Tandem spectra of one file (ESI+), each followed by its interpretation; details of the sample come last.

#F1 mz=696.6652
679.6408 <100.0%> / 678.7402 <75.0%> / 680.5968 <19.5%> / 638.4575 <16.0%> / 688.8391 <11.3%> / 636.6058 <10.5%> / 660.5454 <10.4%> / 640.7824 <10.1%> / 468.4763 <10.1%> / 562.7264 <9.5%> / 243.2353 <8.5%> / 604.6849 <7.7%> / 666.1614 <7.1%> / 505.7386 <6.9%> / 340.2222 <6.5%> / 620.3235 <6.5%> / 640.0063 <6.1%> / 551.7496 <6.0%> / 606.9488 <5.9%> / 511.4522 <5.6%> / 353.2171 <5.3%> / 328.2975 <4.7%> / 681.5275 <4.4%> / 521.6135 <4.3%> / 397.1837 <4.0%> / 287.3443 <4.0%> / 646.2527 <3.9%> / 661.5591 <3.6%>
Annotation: Neutral losses: NH3 to 679.6408. Fragment formulas: 679.6408 C47H83O2+, 511.4522 C35H59O2+, 468.4763 C30H62NO2+. Tentatively SE 29:1/18:1, CCCCCCCCC=CCCCCCCCC(=O)OC1CCC2(C)C(=CCC3C2CCC2(C)C(C(C)CCC(CC)C(C)C)CCC32)C1 or a related isomer (C47H82O2, [M+NH4]+). Eluted at 74.1 min.

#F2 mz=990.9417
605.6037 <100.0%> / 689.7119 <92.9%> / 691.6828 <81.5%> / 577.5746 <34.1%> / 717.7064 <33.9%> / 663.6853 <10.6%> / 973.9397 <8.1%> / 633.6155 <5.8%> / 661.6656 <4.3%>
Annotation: Ion formula probably C63H124NO6+. A better scan would help confirm this. Eluted at 74.1 min.

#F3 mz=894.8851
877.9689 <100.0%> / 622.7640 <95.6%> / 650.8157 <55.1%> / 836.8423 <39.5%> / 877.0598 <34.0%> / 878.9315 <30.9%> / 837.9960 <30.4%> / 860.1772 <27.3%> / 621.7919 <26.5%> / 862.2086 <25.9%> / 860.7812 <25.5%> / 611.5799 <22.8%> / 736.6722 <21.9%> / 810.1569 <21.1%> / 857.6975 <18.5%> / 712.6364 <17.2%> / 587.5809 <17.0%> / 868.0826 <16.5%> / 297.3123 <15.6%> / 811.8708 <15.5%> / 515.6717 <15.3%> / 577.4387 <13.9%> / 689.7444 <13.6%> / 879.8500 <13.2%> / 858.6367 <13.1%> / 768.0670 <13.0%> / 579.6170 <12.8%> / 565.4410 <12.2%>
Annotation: Ion formula probably C57H116NO5+. A better scan would help confirm this. Eluted at 74.2 min.

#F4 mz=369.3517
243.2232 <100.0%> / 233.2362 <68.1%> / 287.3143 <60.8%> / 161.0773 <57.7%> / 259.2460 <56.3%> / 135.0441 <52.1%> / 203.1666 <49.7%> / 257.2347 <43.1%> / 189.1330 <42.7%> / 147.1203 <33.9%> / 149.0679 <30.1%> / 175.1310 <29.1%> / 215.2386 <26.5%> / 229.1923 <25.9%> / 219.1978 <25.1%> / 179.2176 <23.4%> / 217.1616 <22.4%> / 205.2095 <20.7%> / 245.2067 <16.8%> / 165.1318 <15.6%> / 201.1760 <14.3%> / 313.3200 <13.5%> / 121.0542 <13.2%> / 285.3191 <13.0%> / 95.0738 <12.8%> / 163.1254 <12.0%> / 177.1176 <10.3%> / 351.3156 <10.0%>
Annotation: The ion is C27H45+. A better scan would help confirm this. Much of the strong signal is not assigned to this ion. Eluted at 74.3 min.

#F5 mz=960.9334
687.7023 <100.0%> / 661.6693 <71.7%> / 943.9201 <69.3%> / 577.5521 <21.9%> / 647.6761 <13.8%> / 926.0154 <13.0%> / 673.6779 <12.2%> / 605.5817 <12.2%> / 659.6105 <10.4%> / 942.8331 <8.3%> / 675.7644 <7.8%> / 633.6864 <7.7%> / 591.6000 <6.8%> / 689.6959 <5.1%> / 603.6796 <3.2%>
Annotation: Ion formula probably C62H122NO5+. Eluted at 74.3 min.

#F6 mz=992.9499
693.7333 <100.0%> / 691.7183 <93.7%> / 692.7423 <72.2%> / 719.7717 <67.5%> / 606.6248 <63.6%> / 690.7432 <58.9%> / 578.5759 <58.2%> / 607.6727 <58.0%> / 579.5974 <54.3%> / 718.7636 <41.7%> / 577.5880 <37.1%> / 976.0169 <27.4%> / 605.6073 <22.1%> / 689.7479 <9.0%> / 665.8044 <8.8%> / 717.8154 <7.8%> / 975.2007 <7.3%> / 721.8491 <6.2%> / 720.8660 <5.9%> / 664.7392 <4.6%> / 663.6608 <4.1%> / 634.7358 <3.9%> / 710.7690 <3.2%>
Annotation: Ion formula probably C63H124NO6+. The selected precursor is its M+2 isotope peak. Eluted at 74.3 min.

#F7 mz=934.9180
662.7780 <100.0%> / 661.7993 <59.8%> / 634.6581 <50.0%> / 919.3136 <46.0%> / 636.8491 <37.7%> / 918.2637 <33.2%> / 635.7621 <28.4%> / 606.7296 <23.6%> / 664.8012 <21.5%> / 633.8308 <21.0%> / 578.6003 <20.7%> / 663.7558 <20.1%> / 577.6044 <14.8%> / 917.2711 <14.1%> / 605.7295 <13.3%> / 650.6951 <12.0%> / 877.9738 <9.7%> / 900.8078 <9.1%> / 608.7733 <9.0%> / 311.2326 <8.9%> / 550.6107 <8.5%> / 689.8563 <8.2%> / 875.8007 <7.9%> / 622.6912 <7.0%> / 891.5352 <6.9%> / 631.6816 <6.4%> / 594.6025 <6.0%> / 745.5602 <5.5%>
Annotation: Ion formula probably C60H120NO5+. A better scan would help confirm this. Eluted at 74.5 min.

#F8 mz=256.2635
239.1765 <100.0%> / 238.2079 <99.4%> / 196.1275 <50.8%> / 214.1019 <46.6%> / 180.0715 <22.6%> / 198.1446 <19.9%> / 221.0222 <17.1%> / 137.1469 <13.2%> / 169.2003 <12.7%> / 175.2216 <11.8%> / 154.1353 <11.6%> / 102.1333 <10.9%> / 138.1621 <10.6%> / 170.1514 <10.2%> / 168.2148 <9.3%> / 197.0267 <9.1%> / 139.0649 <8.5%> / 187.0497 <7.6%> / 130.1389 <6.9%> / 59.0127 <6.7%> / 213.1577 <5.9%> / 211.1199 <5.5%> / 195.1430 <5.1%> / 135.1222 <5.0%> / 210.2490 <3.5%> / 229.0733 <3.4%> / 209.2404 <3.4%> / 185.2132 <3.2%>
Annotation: Ion formula probably C16H34NO+. Much of the strong signal is not assigned to this ion. Eluted at 74.5 min.

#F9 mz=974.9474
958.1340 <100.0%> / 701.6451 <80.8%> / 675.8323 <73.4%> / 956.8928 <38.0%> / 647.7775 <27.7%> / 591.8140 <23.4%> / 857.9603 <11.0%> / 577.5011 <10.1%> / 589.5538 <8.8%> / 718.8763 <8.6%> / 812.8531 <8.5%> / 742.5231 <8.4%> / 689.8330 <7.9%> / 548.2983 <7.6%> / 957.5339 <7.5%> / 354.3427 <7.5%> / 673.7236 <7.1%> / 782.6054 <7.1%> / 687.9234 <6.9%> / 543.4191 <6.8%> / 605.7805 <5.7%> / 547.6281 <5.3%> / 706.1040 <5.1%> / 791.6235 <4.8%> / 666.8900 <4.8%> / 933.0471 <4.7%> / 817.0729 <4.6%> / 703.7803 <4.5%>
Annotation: Ion formula probably C63H124NO5+. A better scan would help confirm this. Eluted at 74.5 min.

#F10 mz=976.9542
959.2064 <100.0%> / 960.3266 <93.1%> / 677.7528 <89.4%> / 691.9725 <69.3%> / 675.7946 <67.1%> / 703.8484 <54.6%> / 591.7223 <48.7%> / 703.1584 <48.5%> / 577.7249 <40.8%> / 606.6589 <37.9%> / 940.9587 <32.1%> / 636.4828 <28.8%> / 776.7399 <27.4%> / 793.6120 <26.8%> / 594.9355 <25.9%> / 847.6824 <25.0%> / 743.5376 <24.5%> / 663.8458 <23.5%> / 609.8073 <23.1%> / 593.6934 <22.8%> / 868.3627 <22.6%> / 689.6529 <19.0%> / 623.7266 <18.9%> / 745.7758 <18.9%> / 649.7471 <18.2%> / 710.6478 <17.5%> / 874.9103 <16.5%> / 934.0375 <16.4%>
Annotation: Ion formula probably C63H124NO5+. The selected precursor is its M+2 isotope peak. Eluted at 74.6 min.

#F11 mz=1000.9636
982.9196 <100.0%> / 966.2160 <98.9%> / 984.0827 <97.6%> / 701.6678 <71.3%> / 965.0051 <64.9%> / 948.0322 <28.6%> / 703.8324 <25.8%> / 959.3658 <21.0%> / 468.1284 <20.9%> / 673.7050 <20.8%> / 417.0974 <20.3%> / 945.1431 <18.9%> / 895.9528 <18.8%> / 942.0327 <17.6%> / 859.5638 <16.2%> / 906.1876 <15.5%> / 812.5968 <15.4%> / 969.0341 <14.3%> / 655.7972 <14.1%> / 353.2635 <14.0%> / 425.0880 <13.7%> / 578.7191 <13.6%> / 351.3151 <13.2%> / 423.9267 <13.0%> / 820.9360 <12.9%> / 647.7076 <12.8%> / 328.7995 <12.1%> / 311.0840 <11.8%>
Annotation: Ion formula probably C65H126NO5+. A better scan would help confirm this. Eluted at 74.6 min.

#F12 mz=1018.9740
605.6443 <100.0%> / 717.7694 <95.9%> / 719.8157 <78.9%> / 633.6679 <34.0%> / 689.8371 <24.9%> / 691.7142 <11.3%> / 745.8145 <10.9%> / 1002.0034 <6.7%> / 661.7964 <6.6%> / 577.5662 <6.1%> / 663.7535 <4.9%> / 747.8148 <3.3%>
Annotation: Ion formula probably C65H128NO6+. A better scan would help confirm this. Eluted at 74.8 min.

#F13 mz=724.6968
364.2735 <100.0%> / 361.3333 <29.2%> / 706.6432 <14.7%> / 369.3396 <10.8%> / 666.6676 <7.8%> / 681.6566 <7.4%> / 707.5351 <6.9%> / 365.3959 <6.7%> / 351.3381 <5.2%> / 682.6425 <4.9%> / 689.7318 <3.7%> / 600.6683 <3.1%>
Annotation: Ion formula probably C49H90NO2+. A better scan would help confirm this. Eluted at 74.8 min.

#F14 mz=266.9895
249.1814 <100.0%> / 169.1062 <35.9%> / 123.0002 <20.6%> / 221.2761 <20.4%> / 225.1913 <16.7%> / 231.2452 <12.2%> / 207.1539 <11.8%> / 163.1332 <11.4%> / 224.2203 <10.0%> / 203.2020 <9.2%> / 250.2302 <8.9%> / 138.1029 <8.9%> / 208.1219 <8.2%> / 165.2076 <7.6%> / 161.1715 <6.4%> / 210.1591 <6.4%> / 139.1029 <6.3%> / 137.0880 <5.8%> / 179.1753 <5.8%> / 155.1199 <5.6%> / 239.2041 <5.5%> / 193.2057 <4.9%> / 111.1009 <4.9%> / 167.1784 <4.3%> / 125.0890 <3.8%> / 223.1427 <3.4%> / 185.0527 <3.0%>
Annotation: Reads as inorganic or metal-containing ion. A better scan would help confirm this. Eluted at 74.9 min.

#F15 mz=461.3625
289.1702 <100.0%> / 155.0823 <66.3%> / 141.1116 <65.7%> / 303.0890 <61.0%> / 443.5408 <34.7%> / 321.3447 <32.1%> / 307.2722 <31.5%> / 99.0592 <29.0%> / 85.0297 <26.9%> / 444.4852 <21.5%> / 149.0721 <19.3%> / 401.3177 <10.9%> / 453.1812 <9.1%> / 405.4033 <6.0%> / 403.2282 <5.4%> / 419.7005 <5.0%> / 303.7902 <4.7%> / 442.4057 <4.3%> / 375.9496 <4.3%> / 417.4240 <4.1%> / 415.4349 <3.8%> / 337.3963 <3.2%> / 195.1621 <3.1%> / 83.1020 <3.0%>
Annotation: Ion formula probably C29H49O4+. A better scan would help confirm this. Much of the strong signal is not assigned to this ion. Eluted at 74.9 min.

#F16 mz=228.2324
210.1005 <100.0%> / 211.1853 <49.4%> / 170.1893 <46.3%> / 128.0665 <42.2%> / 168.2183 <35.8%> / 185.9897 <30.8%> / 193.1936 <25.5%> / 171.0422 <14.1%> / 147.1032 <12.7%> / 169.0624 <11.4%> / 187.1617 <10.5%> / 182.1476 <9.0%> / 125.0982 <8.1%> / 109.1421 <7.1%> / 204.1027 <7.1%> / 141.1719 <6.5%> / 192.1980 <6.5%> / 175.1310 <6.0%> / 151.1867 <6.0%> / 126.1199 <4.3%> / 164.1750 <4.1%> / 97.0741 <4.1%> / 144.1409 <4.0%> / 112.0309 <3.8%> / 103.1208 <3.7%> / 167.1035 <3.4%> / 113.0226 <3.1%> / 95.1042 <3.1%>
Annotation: Ion formula probably C14H30NO+. Much of the strong signal is not assigned to this ion. Eluted at 75.0 min.

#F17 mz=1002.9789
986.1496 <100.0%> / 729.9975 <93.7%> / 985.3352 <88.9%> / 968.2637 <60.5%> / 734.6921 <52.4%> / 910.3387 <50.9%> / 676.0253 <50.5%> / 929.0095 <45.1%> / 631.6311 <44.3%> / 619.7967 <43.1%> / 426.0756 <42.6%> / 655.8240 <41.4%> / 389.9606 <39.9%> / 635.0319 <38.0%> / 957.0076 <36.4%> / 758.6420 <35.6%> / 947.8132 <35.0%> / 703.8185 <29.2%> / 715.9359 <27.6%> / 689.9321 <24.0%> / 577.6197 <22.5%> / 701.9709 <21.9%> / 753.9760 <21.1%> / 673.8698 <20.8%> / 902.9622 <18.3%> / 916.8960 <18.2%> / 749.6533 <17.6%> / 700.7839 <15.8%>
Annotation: Ion formula probably C65H128NO5+. A better scan would help confirm this. Much of the strong signal is not assigned to this ion. Eluted at 75.1 min.

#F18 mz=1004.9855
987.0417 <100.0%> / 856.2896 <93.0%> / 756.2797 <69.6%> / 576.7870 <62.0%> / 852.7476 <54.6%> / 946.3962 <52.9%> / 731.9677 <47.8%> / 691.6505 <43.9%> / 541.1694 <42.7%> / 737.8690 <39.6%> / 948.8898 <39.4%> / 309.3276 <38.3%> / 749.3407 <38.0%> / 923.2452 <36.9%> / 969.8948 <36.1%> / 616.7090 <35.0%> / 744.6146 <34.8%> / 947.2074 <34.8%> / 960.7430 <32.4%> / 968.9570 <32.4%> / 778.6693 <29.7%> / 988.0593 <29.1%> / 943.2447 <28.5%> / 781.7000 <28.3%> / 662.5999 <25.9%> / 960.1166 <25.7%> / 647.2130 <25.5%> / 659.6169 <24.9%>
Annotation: Ion formula probably C65H128NO5+. The selected precursor is its M+2 isotope peak. Eluted at 75.1 min.

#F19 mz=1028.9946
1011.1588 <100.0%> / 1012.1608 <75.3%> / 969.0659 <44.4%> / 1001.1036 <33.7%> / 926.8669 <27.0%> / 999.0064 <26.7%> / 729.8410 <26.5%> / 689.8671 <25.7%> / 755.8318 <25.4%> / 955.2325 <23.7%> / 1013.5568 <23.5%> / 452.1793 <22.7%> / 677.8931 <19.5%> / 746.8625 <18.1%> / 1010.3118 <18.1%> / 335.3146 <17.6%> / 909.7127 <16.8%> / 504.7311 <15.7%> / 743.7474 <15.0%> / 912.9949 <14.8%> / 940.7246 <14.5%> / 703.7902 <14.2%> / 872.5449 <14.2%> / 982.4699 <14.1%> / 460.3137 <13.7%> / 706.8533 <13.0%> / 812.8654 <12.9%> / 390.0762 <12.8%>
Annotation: Ion formula probably C67H130NO5+. A better scan would help confirm this. Eluted at 75.2 min.

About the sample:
Species: Homo sapiens
Instrument: LTQ Orbitrap Velos
Run details: method: lipidomics, positive mode; treatment: icMERS-CoV infection; time: 3 hours; material: Calu-3 2B4 cells
Title: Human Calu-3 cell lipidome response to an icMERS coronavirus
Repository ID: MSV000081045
